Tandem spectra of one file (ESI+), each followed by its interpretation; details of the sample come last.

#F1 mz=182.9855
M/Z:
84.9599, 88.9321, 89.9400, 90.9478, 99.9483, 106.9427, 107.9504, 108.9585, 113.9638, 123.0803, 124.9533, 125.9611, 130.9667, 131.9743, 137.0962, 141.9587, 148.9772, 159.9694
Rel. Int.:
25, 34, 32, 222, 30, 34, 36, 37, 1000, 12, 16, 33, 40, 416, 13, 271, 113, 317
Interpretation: Likely inorganic or metal-containing ion. RT 91 s.

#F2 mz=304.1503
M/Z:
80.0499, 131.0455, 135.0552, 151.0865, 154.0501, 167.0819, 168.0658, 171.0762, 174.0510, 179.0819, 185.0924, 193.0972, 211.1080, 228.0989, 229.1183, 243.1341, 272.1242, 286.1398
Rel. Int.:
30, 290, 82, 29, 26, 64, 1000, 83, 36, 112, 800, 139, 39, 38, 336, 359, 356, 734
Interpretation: Ion formula probably C12H22N3O6+. RT 93 s.
Peak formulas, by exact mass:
  m/z 131.0455 C4H7N2O3+ (loss of C8H15NO3)
  m/z 135.0552 C7H7N2O+ (loss of C5H15NO5)
  m/z 167.0819 C8H11N2O2+ (loss of C4H11NO4)
  m/z 168.0658 C8H10NO3+ (loss of C4H12N2O3)
  m/z 171.0762 C7H11N2O3+ (loss of C5H11NO3)
  m/z 179.0819 C9H11N2O2+ (loss of C3H11NO4)
  m/z 185.0924 C8H13N2O3+ (loss of C4H9NO3)
  m/z 193.0972 C10H13N2O2+ (loss of C2H9NO4)
  m/z 229.1183 C10H17N2O4+ (loss of C2H5NO2)
  m/z 243.1341 C11H19N2O4+ (loss of CH3NO2)
  m/z 272.1242 C11H18N3O5+ (loss of CH4O)
  m/z 286.1398 C12H20N3O5+ (loss of H2O)

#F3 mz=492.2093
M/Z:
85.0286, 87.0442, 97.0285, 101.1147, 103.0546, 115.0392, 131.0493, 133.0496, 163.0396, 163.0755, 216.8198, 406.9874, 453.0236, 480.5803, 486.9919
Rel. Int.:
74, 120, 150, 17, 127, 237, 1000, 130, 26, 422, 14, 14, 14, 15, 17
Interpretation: Tentatively COc1cc(C=CCO)ccc1OC1OC(COC2OCC(O)(CO)C2O)C(O)C(O)C1O or a related isomer (C21H30O12, [M+NH4]+). RT 99 s.
Ranked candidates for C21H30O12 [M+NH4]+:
  COc1cc(C=CCO)ccc1OC1OC(CO)C(O)C(OC2OCC(O)(CO)C2O)C1O, p=0.06
  COc1cc(C=CCOC2OC(COC3OCC(O)(CO)C3O)C(O)C(O)C2O)ccc1O, p=0.04
  COc1cc(C=CCO)ccc1OC1OC(COC2OCC(O)(CO)C2O)C(O)C(O)C1O, p=0.04
  other, p=0.86
Peak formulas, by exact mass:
  m/z 85.0286 C4H5O2+
  m/z 87.0442 C4H7O2+
  m/z 97.0285 C5H5O2+
  m/z 103.0546 C8H7+
  m/z 115.0392 C5H7O3+
  m/z 131.0493 C9H7O+
  m/z 133.0496 C5H9O4+
  m/z 163.0755 C10H11O2+

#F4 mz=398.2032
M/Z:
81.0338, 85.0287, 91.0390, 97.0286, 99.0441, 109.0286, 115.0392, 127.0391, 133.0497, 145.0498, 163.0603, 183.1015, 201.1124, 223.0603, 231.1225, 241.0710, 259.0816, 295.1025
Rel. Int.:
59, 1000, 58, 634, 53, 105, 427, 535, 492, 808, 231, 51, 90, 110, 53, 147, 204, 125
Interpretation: Tentatively C=C(C)CCOC1OC(COC2OCC(O)C(O)C2O)C(O)C(O)C1O or a related isomer (C16H28O10, [M+NH4]+). RT 105 s.
Ranked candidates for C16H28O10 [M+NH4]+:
  C=C(C)CCOC1OC(COC2OCC(O)C(O)C2O)C(O)C(O)C1O, p=0.08
  C=C(C)CCOC1OC(COC2OC(CO)C(O)C2O)C(O)C(O)C1O, p=0.05
  CCC=CCOC1OC(COC2OCC(O)C(O)C2O)C(O)C(O)C1O, p=0.05
  other, p=0.82
Peak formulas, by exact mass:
  m/z 81.0338 C5H5O+
  m/z 85.0287 C4H5O2+
  m/z 91.0390 C3H7O3+
  m/z 97.0286 C5H5O2+
  m/z 99.0441 C5H7O2+
  m/z 109.0286 C6H5O2+
  m/z 115.0392 C5H7O3+
  m/z 127.0391 C6H7O3+
  m/z 133.0497 C5H9O4+
  m/z 145.0498 C6H9O4+
  m/z 163.0603 C6H11O5+
  m/z 183.1015 C10H15O3+
  m/z 201.1124 C10H17O4+ (loss of C6H15NO6)
  m/z 231.1225 C11H19O5+ (loss of C5H13NO5)
  m/z 295.1025 C11H19O9+ (loss of C5H13NO)

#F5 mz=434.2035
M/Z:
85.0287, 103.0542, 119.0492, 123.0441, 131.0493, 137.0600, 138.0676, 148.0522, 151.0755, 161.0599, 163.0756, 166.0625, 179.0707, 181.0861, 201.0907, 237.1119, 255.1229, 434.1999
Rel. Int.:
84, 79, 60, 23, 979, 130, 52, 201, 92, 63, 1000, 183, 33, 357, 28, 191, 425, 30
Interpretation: Tentatively COc1cc(C=CCO)ccc1OC(CO)COC1OC(CO)C(O)C(O)C1O or a related isomer (C19H28O10, [M+NH4]+). RT 106 s.
Ranked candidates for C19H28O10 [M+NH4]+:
  COc1cc(C=CCO)ccc1OC(CO)COC1OC(CO)C(O)C(O)C1O, p=0.28
  COc1cc(C=CCOC(CO)COC2OC(CO)C(O)C(O)C2O)ccc1O, p=0.13
  other, p=0.59
Peak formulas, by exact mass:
  m/z 85.0287 C4H5O2+
  m/z 103.0542 C8H7+
  m/z 119.0492 C8H7O+
  m/z 131.0493 C9H7O+
  m/z 137.0600 C8H9O2+
  m/z 148.0522 C9H8O2+•
  m/z 151.0755 C9H11O2+
  m/z 161.0599 C10H9O2+
  m/z 163.0756 C10H11O2+
  m/z 166.0625 C9H10O3+•
  m/z 181.0861 C10H13O3+
  m/z 237.1119 C13H17O4+ (loss of C6H15NO6)
  m/z 255.1229 C13H19O5+ (loss of C6H13NO5)
  m/z 434.1999 precursor

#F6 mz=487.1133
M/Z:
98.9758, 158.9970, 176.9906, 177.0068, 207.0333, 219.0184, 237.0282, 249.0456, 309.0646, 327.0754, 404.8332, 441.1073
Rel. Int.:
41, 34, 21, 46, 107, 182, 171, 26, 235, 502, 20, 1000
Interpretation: Likely metal adduct ion. RT 111 s.

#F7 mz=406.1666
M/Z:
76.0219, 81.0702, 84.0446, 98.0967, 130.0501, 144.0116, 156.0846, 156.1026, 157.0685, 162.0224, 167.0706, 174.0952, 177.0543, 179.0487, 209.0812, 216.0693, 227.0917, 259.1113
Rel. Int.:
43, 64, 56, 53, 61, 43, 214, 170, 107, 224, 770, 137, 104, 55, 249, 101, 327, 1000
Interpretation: C16H28N3O7S+; most likely C16H27N3O7S as [M+H]+. No structure assigned. This scan alone may not settle the call. RT 112 s.
Ranked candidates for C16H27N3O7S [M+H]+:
  CCCC(CC=O)SCC(NC(=O)CCC(N)C(=O)O)C(=O)NCC(=O)O, p=0.27
  other, p=0.73
Peak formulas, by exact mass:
  m/z 76.0219 C2H6NS+
  m/z 81.0702 C6H9+
  m/z 84.0446 C4H6NO+
  m/z 98.0967 C6H12N+
  m/z 130.0501 C5H8NO3+
  m/z 144.0116 C5H6NO2S+
  m/z 156.0846 C8H14NS+
  m/z 156.1026 C8H14NO2+
  m/z 157.0685 C8H13OS+
  m/z 162.0224 C5H8NO3S+
  m/z 167.0706 C9H11O3+
  m/z 174.0952 C8H16NOS+
  m/z 177.0543 C10H9O3+
  m/z 209.0812 C11H13O4+ (loss of C5H15N3O3S)
  m/z 216.0693 C9H14NO3S+ (loss of C7H14N2O4)
  m/z 227.0917 C11H15O5+ (loss of C5H13N3O2S)
  m/z 259.1113 C11H19N2O3S+ (loss of C5H9NO4)

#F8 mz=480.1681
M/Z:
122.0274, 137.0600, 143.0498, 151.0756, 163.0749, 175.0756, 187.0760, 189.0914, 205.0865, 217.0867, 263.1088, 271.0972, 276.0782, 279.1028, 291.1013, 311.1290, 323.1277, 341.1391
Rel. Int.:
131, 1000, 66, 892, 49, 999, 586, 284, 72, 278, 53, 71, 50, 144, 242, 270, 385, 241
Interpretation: C23H30NO8S+; most likely C23H29NO8S as [M+H]+. No structure assigned. RT 113 s.
Ranked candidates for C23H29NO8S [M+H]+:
  COc1cc(C2OCC(C(SCC(N)C(=O)O)c3ccc(O)c(OC)c3)C2CO)ccc1O (in silico), p=0.16
  other, p=0.84
Peak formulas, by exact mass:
  m/z 122.0274 C3H8NO2S+
  m/z 137.0600 C8H9O2+
  m/z 143.0498 C10H7O+
  m/z 151.0756 C9H11O2+
  m/z 163.0749 C10H11O2+
  m/z 175.0756 C11H11O2+
  m/z 187.0760 C12H11O2+
  m/z 189.0914 C12H13O2+
  m/z 205.0865 C12H13O3+
  m/z 217.0867 C13H13O3+
  m/z 271.0972 C16H15O4+
  m/z 279.1028 C18H15O3+
  m/z 311.1290 C19H19O4+ (loss of C4H11NO4S)
  m/z 323.1277 C20H19O4+ (loss of C3H11NO4S)
  m/z 341.1391 C20H21O5+ (loss of C3H9NO3S)

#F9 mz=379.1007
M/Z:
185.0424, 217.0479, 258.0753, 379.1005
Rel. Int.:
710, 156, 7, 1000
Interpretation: C16H20NaO9+; most likely C16H20O9 as [M+Na]+. No structure assigned. RT 114 s.
Ranked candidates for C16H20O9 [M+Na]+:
  Feruloyl Hexoside, COc1cc(C=CC(=O)OC2OC(CO)C(O)C(O)C2O)ccc1O, p=0.30
  COc1cc(C=CC(=O)O)ccc1OC1OC(CO)C(O)C(O)C1O, p=0.13
  COc1ccc(C=CC(=O)O)c(OC2OC(CO)C(O)C(O)C2O)c1, p=0.04
  other, p=0.53
Peak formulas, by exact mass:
  m/z 185.0424 C6H10NaO5+ (loss of C10H10O4)
  m/z 217.0479 C10H10NaO4+ (loss of C6H10O5)
  m/z 379.1005 precursor

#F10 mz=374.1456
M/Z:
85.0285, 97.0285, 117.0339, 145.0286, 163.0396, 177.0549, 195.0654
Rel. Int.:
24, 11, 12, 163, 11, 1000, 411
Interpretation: Tentatively COc1cc(C=CC(=O)O)ccc1OC1OC(CO)C(O)C(O)C1O or a related isomer (C16H20O9, [M+NH4]+). RT 114 s.
Ranked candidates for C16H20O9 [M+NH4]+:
  COc1cc(C=CC(=O)O)ccc1OC1OC(CO)C(O)C(O)C1O, p=0.61
  Feruloyl Hexoside, COc1cc(C=CC(=O)OC2OC(CO)C(O)C(O)C2O)ccc1O, p=0.12
  other, p=0.27
Peak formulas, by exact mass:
  m/z 145.0286 C9H5O2+
  m/z 177.0549 C10H9O3+ (loss of C6H15NO6)
  m/z 195.0654 C10H11O4+ (loss of C6H13NO5)

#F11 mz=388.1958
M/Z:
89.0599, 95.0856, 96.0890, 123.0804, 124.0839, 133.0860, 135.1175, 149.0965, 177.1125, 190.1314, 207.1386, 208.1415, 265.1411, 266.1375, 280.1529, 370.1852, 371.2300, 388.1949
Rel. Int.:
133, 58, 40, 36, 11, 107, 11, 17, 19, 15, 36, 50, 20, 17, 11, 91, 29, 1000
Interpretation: Ion formula probably C16H31NNaO8+. This ion alone may not settle the call. RT 116 s.
Peak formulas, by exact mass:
  m/z 89.0599 C4H9O2+
  m/z 95.0856 C7H11+
  m/z 123.0804 C8H11O+
  m/z 133.0860 C6H13O3+
  m/z 135.1175 C10H15+
  m/z 149.0965 C10H13O+
  m/z 177.1125 C8H17O4+
  m/z 207.1386 C13H19O2+ (loss of C3H12NNaO6)
  m/z 265.1411 C13H22NaO4+ (loss of C3H9NO4)
  m/z 266.1375 C12H21NNaO4+ (loss of C4H10O4)
  m/z 280.1529 C13H23NNaO4+ (loss of C3H8O4)
  m/z 370.1852 C16H29NNaO7+ (loss of H2O)
  m/z 388.1949 precursor

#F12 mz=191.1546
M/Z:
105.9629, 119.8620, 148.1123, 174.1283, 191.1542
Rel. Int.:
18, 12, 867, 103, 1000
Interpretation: C12H19N2+; most likely C12H18N2 as [M+H]+. No structure assigned. RT 117 s.
Peak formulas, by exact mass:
  m/z 148.1123 C10H14N+ (loss of C2H5N)
  m/z 174.1283 C12H16N+ (loss of NH3)
  m/z 191.1542 precursor

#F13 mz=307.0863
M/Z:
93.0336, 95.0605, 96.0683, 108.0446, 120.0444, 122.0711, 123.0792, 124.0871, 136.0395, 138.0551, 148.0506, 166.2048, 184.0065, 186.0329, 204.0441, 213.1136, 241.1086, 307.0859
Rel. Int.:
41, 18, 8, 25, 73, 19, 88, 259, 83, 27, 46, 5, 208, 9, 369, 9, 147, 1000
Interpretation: [M+H]+ of C13H14N4O3S, probably Cc1cc(C)nc(NS(=O)(=O)c2ccc(NC=O)cc2)n1. Likely class: Benzene and substituted derivatives. RT 118 s.
Ranked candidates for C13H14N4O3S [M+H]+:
  Cc1cc(C)nc(NS(=O)(=O)c2ccc(NC=O)cc2)n1, p=0.73
  other, p=0.27
Peak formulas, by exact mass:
  m/z 93.0336 C6H5O+
  m/z 95.0605 C5H7N2+
  m/z 108.0446 C6H6NO+ (loss of C7H9N3O2S)
  m/z 120.0444 C7H6NO+ (loss of C6H9N3O2S)
  m/z 122.0711 C6H8N3+ (loss of C7H7NO3S)
  m/z 123.0792 C6H9N3+•
  m/z 124.0871 C6H10N3+ (loss of C7H5NO3S)
  m/z 136.0395 C7H6NO2+ (loss of C6H9N3OS)
  m/z 138.0551 C7H8NO2+ (loss of C6H7N3OS)
  m/z 148.0506 C7H6N3O+ (loss of C6H9NO2S)
  m/z 184.0065 C7H6NO3S+ (loss of C6H9N3)
  m/z 204.0441 C6H10N3O3S+ (loss of C7H5N)
  m/z 241.1086 C13H13N4O+ (loss of H2O2S)
  m/z 307.0859 precursor

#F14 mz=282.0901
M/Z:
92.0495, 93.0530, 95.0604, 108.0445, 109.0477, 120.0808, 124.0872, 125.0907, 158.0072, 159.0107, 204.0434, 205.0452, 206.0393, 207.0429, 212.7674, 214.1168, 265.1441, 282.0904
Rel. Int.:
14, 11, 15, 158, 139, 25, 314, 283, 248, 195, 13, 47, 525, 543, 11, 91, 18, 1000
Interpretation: Small ions: 124.0872 C6H10N3+, 108.0445 C6H6NO+. RT 120 s.

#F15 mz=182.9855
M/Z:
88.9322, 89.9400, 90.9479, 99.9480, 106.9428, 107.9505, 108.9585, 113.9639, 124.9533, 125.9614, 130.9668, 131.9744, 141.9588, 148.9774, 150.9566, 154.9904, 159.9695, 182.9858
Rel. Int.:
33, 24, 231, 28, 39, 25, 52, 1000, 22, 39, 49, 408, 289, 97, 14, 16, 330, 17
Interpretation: Likely inorganic or metal-containing ion. RT 122 s.

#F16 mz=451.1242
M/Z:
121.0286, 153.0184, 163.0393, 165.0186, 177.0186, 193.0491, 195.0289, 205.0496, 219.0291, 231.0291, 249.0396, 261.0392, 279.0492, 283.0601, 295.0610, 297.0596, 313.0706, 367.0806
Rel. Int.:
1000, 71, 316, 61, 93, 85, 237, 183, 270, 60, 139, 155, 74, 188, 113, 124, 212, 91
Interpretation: Tentatively 6C-glucosyl-2-hydroxynaringenin, O=C(CC(=O)c1c(O)cc(O)c(C2OC(CO)C(O)C(O)C2O)c1O)c1ccc(O)cc1 (C21H22O11, [M+H]+). RT 126 s.
Ranked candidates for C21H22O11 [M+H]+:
  6C-glucosyl-2-hydroxynaringenin, O=C(CC(=O)c1c(O)cc(O)c(C2OC(CO)C(O)C(O)C2O)c1O)c1ccc(O)cc1, p=0.56
  O=C1CC(O)(c2ccc(O)cc2)Oc2c1c(O)cc(O)c2C1OC(CO)C(O)C(O)C1O, p=0.05
  other, p=0.39
Peak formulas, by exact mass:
  m/z 121.0286 C7H5O2+
  m/z 153.0184 C7H5O4+
  m/z 163.0393 C9H7O3+
  m/z 165.0186 C8H5O4+
  m/z 177.0186 C9H5O4+
  m/z 193.0491 C10H9O4+
  m/z 195.0289 C9H7O5+
  m/z 205.0496 C11H9O4+
  m/z 219.0291 C11H7O5+
  m/z 231.0291 C12H7O5+
  m/z 249.0396 C12H9O6+
  m/z 261.0392 C13H9O6+ (loss of C8H14O5)
  m/z 279.0492 C13H11O7+ (loss of C8H12O4)
  m/z 283.0601 C16H11O5+ (loss of C5H12O6)
  m/z 297.0596 C13H13O8+ (loss of C8H10O3)
  m/z 313.0706 C17H13O6+ (loss of C4H10O5)
  m/z 367.0806 C20H15O7+ (loss of CH8O4)

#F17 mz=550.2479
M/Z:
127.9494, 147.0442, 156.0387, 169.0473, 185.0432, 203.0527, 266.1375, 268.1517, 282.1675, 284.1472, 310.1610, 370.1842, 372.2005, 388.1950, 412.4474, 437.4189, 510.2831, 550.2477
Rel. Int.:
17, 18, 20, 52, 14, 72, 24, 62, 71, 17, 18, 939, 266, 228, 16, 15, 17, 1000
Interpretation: C22H41NNaO13+; most likely C22H41NO13 as [M+Na]+. No structure assigned. RT 127 s.
Peak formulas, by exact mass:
  m/z 169.0473 C6H10NaO4+
  m/z 203.0527 C6H12NaO6+
  m/z 268.1517 C12H23NNaO4+
  m/z 282.1675 C13H25NNaO4+
  m/z 370.1842 C16H29NNaO7+ (loss of C6H12O6)
  m/z 388.1950 C16H31NNaO8+ (loss of C6H10O5)
  m/z 550.2477 precursor

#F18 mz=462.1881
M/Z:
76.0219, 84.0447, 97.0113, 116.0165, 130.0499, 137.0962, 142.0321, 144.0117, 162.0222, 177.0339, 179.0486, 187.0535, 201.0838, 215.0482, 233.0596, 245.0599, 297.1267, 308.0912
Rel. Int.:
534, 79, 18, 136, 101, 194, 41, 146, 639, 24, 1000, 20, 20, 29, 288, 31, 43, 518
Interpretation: Candidate ion formulas, none certain: C23H32N3O3S2+ (98% of fragment height). Top candidate: [M+H]+ of C23H31N3O3S2. Under C23H32N3O3S2+: assigned ions: 297.1267 C14H21N2O3S+, 233.0596 C16H9O2+, 162.0222 C5H8NO3S+, 144.0117 C5H6NO2S+, 142.0321 C6H8NOS+, 137.0962 C9H13O+, 130.0499 C5H8NO3+, 116.0165 C4H6NOS+, 84.0447 C4H6NO+, 76.0219 C2H6NS+. RT 128 s.

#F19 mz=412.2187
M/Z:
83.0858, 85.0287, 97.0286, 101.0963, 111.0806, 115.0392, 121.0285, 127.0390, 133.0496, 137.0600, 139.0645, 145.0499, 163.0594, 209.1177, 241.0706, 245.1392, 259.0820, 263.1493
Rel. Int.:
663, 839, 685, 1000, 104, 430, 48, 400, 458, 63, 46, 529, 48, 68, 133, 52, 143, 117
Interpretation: Likely 3-Hexenylvicianoside, CCC=CCCOC1OC(COC2OCC(O)C(O)C2O)C(O)C(O)C1O or a close isomer (C17H30O10, [M+NH4]+). Likely class: Fatty Acyls. RT 129 s.
Ranked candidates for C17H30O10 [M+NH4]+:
  3-Hexenylvicianoside, CCC=CCCOC1OC(COC2OCC(O)C(O)C2O)C(O)C(O)C1O, p=0.39
  CCC=CCCOC1OC(COC2OC(CO)C(O)C2O)C(O)C(O)C1O, p=0.09
  CCC=CCCOC1OC(COC2OCC(O)(CO)C2O)C(O)C(O)C1O, p=0.04
  other, p=0.48
Peak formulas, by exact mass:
  m/z 83.0858 C6H11+
  m/z 85.0287 C4H5O2+
  m/z 97.0286 C5H5O2+
  m/z 101.0963 C6H13O+
  m/z 111.0806 C7H11O+
  m/z 115.0392 C5H7O3+
  m/z 121.0285 C7H5O2+
  m/z 127.0390 C6H7O3+
  m/z 133.0496 C5H9O4+
  m/z 137.0600 C8H9O2+
  m/z 145.0499 C6H9O4+
  m/z 163.0594 C6H11O5+
  m/z 209.1177 C12H17O3+
  m/z 245.1392 C12H21O5+ (loss of C5H13NO5)
  m/z 263.1493 C12H23O6+ (loss of C5H11NO4)

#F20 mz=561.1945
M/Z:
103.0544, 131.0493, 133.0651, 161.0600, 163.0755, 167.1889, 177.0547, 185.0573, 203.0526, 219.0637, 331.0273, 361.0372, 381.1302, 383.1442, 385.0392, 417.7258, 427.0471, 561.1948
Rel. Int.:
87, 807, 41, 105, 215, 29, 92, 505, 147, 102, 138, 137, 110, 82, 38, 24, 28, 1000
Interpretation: Tentatively COc1cc(C(OC2OC(CO)C(O)C(O)C2O)C(CO)Oc2ccc(C=CCO)cc2OC)ccc1O or a related isomer (C26H34O12, [M+Na]+). RT 129 s.
Ranked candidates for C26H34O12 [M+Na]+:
  COc1cc(C(OC2OC(CO)C(O)C(O)C2O)C(CO)Oc2ccc(C=CCO)cc2OC)ccc1O, p=0.24
  COc1ccc(C(OC2OC(CO)C(O)C(O)C2O)C(CO)Oc2ccc(C=CCO)cc2OC)cc1O, p=0.03
  other, p=0.73
Peak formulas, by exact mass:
  m/z 103.0544 C8H7+
  m/z 131.0493 C9H7O+
  m/z 133.0651 C9H9O+
  m/z 161.0600 C10H9O2+
  m/z 163.0755 C10H11O2+
  m/z 177.0547 C10H9O3+
  m/z 185.0573 C10H10NaO2+
  m/z 203.0526 C6H12NaO6+
  m/z 219.0637 C10H12NaO4+
  m/z 331.0273 C10H12NaO11+
  m/z 361.0372 C11H14NaO12+
  m/z 381.1302 C20H22NaO6+ (loss of C6H12O6)
  m/z 561.1948 precursor

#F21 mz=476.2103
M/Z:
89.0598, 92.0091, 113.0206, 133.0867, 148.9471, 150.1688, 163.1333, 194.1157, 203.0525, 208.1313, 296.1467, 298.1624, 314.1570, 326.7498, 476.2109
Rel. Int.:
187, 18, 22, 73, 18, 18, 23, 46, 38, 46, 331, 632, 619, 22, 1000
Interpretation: C19H35NNaO11+; most likely C19H35NO11 as [M+Na]+. No structure assigned. RT 130 s.
Peak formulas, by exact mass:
  m/z 89.0598 C4H9O2+
  m/z 133.0867 C6H13O3+
  m/z 194.1157 C9H17NNaO2+
  m/z 203.0525 C6H12NaO6+
  m/z 208.1313 C10H19NNaO2+
  m/z 296.1467 C13H23NNaO5+ (loss of C6H12O6)
  m/z 298.1624 C13H25NNaO5+ (loss of C6H10O6)
  m/z 314.1570 C13H25NNaO6+ (loss of C6H10O5)
  m/z 476.2109 precursor

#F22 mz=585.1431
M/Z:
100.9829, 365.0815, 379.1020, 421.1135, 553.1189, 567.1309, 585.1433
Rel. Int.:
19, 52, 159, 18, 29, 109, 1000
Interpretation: C23H30NaO16+; most likely C23H30O16 as [M+Na]+. No structure assigned. This scan alone may not settle the call. RT 131 s.
Peak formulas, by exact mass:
  m/z 421.1135 C20H21O10+ (loss of C3H9NaO6)
  m/z 553.1189 C22H26NaO15+ (loss of CH4O)
  m/z 567.1309 C23H28NaO15+ (loss of H2O)
  m/z 585.1433 precursor

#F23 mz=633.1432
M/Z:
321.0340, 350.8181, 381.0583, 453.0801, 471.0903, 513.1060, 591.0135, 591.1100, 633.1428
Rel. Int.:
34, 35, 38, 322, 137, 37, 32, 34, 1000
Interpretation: Tentatively Lutonarin, O=c1cc(-c2ccc(O)c(O)c2)oc2cc(OC3OC(CO)C(O)C(O)C3O)c(C3OC(CO)C(O)C(O)C3O)c(O)c12 or a related isomer (C27H30O16, [M+Na]+). Likely class: Flavonoids. RT 132 s.
Ranked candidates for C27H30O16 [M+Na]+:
  Lutonarin, O=c1cc(-c2ccc(O)c(O)c2)oc2cc(OC3OC(CO)C(O)C(O)C3O)c(C3OC(CO)C(O)C(O)C3O)c(O)c12, p=0.19
  Meloside L, O=c1cc(-c2ccc(O)c(O)c2)oc2cc(O)c(C3OC(CO)C(O)C(O)C3OC3OC(CO)C(O)C(O)C3O)c(O)c12, p=0.06
  2''-O-Galactopyranosylorientin, O=c1cc(-c2ccc(O)c(O)c2)oc2c(C3OC(CO)C(O)C(O)C3OC3OC(CO)C(O)C(O)C3O)c(O)cc(O)c12, p=0.04
  other, p=0.71
Peak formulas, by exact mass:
  m/z 381.0583 C18H14NaO8+
  m/z 453.0801 C21H18NaO10+ (loss of C6H12O6)
  m/z 471.0903 C21H20NaO11+ (loss of C6H10O5)
  m/z 633.1428 precursor

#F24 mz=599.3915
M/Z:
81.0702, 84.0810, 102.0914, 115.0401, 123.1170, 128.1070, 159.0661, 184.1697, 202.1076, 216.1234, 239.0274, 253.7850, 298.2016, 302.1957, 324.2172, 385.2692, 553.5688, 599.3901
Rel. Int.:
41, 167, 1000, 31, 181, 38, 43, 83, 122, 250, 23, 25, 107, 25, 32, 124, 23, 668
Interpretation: Candidate ion formulas, none certain: C31H55N2O9+ (87% of fragment height). Under C31H55N2O9+: fragments: 385.2692 C20H37N2O5+, 298.2016 C16H28NO4+, 216.1234 C10H18NO4+, 202.1076 C9H16NO4+, 184.1697 C11H22NO+, 159.0661 C7H11O4+, 123.1170 C9H15+, 102.0914 C5H12NO+, 84.0810 C5H10N+, 81.0702 C6H9+. RT 132 s.

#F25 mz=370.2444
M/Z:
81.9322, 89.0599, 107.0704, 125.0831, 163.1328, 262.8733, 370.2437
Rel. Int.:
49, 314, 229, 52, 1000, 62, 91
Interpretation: Candidate ion formulas, none certain: C16H36NO8+ (83% of fragment height). Top candidate: [M+NH4]+ of C16H32O8. Under C16H36NO8+: peaks explained: 163.1328 C8H19O3+, 107.0704 C4H11O3+, 89.0599 C4H9O2+. RT 132 s.

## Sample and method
Organism or sample type: Cucumis melo
Acquired on: Q Exactive
Treatment: Bacillus FZB42
Material: stem 1
Data set: bacterized plants
Accession: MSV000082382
